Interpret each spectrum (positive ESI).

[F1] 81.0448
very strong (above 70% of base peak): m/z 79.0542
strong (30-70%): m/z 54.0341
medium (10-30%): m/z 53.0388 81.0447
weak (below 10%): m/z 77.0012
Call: Mass differences fit HCN to 54.0341. Tentative composition C4H5N2+. The call may need more than this one scan. Some main peaks are unassigned, so the spectrum may be mixed.

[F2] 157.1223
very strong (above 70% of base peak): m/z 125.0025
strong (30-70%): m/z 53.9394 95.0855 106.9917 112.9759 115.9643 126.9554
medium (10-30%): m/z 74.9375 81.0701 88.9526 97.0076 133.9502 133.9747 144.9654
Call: Ion C9H17O2+, likely [M+H]+ of C9H16O2; structure open. Some main peaks are unassigned, so the spectrum may be mixed.

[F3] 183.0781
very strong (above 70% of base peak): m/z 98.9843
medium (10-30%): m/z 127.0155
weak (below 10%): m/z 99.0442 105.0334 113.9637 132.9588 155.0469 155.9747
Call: Mass differences fit C4H8 to 127.0155. Likely Triethyl phosphate, CCOP(=O)(OCC)OCC (C6H15O4P, [M+H]+). Class: Organic phosphoric acids and derivatives.
Chance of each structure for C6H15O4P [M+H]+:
- Triethyl phosphate, CCOP(=O)(OCC)OCC (0.71)
- none of these (0.29)

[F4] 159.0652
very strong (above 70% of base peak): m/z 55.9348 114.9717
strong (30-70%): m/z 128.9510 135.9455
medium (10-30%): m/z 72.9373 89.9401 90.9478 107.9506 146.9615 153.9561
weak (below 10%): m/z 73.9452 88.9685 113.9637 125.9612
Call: Reads as inorganic or metal-containing ion.

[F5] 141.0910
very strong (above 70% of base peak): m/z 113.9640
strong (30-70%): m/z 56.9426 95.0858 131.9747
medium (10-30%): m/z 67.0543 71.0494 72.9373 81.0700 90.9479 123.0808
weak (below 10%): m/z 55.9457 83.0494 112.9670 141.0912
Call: Mass differences fit H2O to 123.0808, CH2O2 to 95.0858, C2H4O2 to 81.0700. Ion C8H13O2+, likely [M+H]+ of C8H12O2; structure open. Some main peaks are unassigned, so the spectrum may be mixed.

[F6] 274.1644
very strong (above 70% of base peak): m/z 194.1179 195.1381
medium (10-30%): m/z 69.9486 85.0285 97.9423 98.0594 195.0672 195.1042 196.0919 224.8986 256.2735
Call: By mass alone: 85.0285 C4H5O2+. Tentative formulas, best first: C13H24NO5+, score 0.30.

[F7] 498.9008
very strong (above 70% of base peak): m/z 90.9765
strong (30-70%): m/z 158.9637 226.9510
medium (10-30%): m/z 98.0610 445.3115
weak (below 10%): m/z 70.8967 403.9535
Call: Likely salt cluster ion: C7H3O10F6Na6+.

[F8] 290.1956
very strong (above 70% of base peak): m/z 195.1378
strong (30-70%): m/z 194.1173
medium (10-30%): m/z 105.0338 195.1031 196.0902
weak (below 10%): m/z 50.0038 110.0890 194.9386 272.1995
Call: Tentative formulas, best first: C14H28NO5+, score 0.49.

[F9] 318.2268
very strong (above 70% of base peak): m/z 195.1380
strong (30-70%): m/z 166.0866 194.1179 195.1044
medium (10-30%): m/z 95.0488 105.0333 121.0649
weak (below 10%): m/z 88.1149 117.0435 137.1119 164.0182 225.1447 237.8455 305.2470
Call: By mass alone: 95.0488 C6H7O+.

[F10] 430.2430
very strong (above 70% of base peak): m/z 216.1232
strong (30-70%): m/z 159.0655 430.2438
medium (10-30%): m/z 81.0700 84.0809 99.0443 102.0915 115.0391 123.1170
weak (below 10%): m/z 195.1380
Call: Main product ions: 216.1232 C10H18NO4+, 159.0655 C7H11O4+. Likely COC(=O)CCC(=O)OCCN1C(C)(C)CC(OC(=O)CCC(=O)OC)CC1(C)C (C21H35NO8, [M+H]+). Class: Carboxylic acids and derivatives.
Chance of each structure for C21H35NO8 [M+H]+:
- COC(=O)CCC(=O)OCCN1C(C)(C)CC(OC(=O)CCC(=O)OC)CC1(C)C (0.77)
- none of these (0.23)

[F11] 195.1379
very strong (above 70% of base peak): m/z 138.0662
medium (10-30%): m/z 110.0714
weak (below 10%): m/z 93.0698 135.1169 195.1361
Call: Tentative composition C12H19O2+. The call may need more than this one scan.

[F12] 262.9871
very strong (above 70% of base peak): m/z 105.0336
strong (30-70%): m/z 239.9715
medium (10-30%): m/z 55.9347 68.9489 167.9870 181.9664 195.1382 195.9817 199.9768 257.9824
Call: Reads as inorganic or metal-containing ion.

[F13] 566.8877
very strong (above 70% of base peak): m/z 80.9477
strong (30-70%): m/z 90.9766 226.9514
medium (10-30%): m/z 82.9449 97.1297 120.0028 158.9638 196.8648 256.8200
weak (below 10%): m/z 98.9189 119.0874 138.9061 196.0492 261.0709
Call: Reads as inorganic or metal-containing ion.

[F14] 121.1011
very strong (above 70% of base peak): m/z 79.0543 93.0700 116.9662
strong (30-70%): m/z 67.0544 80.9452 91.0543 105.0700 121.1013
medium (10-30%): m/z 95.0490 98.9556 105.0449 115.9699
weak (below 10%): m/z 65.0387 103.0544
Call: Mass differences fit C2H4 to 93.0700, C3H6 to 79.0543. Tentative composition C9H13+. The call may need more than this one scan.

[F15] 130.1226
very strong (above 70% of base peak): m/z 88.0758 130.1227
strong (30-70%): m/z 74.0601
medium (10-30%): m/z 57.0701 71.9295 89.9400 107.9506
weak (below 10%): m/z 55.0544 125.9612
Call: Mass differences fit C3H6 to 88.0758, C4H8 to 74.0601. [M+H]+ of C7H15NO; best candidate, uncertain: Heptanamide, CCCCCCC(N)=O.
Chance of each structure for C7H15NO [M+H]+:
- Heptanamide, CCCCCCC(N)=O (0.54)
- none of these (0.46)

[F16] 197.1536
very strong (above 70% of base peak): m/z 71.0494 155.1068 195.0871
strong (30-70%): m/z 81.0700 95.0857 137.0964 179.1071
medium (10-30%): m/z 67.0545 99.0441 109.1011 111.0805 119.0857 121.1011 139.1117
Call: Mass differences fit C3H6 to 155.1068. Composition C12H21O2+; not identified further.

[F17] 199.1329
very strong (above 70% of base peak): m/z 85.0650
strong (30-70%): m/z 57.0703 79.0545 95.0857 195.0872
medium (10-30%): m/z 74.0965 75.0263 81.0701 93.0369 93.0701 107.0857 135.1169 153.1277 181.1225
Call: Mass differences fit H2O to 181.1225, CH2O2 to 153.1277, CH2O2 + H2O to 135.1169. Ion C11H19O3+, likely [M+H]+ of C11H18O3; structure open.

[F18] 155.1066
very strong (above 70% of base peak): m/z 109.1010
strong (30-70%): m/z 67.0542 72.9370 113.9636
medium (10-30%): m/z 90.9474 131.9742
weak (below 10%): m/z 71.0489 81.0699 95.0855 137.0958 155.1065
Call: Mass differences fit CH2O2 to 109.1010. Ion C9H15O2+, likely [M+H]+ of C9H14O2; structure open.

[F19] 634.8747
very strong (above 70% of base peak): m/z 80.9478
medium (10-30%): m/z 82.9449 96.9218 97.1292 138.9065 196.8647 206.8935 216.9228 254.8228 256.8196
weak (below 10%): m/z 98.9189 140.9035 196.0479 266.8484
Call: Reads as inorganic or metal-containing ion.

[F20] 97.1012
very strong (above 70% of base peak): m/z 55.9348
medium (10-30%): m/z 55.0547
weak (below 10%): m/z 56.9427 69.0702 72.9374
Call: Mass differences fit C3H6 to 55.0547. Tentative composition C7H13+. The call may need more than this one scan. Some main peaks are unassigned, so the spectrum may be mixed.

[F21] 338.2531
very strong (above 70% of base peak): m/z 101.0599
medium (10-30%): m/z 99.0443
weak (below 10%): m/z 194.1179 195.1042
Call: Tentative composition C16H36NO6+.

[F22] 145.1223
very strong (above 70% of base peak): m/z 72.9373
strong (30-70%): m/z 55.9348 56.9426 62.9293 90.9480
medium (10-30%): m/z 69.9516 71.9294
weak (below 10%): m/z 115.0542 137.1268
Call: Ion C8H17O2+, likely [M+H]+ of C8H16O2; structure open. Some main peaks are unassigned, so the spectrum may be mixed.

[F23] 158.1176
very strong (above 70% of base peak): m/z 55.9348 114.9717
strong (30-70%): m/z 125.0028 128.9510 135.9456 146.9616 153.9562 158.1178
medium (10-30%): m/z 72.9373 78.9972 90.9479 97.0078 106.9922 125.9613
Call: Tentative composition C8H16NO2+. The call may need more than this one scan. Some main peaks are unassigned, so the spectrum may be mixed.

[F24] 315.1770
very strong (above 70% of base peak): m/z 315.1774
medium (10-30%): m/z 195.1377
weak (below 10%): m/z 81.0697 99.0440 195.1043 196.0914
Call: By mass alone: 99.0440 C5H7O2+, 81.0697 C6H9+.

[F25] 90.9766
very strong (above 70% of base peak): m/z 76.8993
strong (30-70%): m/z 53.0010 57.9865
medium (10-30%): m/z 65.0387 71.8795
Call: Reads as inorganic or metal-containing ion.

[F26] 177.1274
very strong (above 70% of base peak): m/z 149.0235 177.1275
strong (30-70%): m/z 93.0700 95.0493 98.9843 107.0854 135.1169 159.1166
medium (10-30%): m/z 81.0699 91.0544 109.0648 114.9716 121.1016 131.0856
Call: Mass differences fit H2O to 159.1166, C2H2O to 135.1169, C2H6O to 131.0856, C5H8 to 109.0648. Main product ions: 135.1169 C10H15+, 93.0700 C7H9+. Composition C12H17O+; not identified further.

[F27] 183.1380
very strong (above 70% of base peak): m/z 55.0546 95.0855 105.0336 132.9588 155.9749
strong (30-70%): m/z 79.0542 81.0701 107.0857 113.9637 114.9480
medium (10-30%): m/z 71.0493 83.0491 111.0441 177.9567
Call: Ion C11H19O2+, likely [M+H]+ of C11H18O2; structure open.

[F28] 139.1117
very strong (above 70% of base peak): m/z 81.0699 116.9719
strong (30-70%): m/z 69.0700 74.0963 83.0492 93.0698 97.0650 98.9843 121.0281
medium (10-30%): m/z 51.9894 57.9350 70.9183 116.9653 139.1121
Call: Mass differences fit C3H6 to 97.0650, C2H6O to 93.0698, C4H8 to 83.0492. Assigned ions: 97.0650 C6H9O+, 93.0698 C7H9+, 83.0492 C5H7O+, 81.0699 C6H9+. Composition C9H15O+; not identified further. Some main peaks are unassigned, so the spectrum may be mixed.

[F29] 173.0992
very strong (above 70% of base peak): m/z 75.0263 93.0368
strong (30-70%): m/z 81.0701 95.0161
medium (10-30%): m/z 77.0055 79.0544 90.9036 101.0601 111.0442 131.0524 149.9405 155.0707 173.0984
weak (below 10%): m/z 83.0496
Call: Mass differences fit C3H6 to 131.0524. Tentative composition C9H17OS+.
